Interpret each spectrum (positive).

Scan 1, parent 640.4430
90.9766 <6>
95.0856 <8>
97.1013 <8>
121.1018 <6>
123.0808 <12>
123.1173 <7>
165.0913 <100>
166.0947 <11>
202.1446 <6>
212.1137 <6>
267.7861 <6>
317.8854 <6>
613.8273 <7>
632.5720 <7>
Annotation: By mass alone: 123.1173 C9H15+, 97.1013 C7H13+, 95.0856 C7H11+. It comes off at 6.1 min.

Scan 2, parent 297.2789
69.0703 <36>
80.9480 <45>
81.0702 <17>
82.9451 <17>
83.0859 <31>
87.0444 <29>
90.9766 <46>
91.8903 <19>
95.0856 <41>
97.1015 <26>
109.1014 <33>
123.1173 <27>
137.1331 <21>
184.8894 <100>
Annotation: C19H37O2+; most likely C19H36O2 as [M+H]+. No structure assigned. It comes off at 6.2 min.

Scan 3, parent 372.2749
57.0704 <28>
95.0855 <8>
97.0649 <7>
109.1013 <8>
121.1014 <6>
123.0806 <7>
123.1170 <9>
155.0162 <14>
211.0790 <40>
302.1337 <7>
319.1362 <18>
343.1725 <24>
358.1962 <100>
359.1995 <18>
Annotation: Ion formula probably C20H38NO5+. Some main peaks are unassigned, so the spectrum may be mixed. It comes off at 4.9 min.

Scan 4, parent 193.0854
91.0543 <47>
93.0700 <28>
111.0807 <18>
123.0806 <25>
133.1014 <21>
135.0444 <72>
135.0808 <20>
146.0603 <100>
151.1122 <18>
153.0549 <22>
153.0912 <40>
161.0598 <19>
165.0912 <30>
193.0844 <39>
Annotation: Precursor loses CO to 165.0912, CH4O to 161.0598. Ion formula probably C11H13O3+. This ion alone may not settle the call. It comes off at 2.4 min.

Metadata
Species: Mus musculus
Instrument: Q Exactive
This injection: treatment: mono-colonized with Bacteroides massiliensis; material: feces
Dataset: Mono-Colonized GF Reporter Mice
